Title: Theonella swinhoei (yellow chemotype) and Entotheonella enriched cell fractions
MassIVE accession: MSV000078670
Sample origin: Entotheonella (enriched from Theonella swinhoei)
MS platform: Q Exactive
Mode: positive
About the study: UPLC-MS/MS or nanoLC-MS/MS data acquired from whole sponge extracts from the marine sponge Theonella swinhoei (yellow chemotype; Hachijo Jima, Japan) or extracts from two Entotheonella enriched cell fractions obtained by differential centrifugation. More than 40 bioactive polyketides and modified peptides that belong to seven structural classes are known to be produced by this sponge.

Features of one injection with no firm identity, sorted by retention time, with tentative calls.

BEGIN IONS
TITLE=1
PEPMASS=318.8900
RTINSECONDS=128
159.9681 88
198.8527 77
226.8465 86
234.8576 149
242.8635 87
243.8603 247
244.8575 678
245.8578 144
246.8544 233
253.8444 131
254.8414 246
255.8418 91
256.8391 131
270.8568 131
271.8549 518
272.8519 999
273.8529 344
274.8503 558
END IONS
Ion formula probably C5H5BrN4NaO2S2+.

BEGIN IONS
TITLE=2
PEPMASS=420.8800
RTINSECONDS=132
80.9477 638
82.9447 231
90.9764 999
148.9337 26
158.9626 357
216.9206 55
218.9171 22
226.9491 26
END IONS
Reads as inorganic or metal-containing ion. Confidence 0.80.

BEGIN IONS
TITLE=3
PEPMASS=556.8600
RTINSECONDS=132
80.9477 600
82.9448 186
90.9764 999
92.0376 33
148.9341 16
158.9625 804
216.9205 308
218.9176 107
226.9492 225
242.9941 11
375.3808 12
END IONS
Reads as inorganic or metal-containing ion. Confidence 0.80.
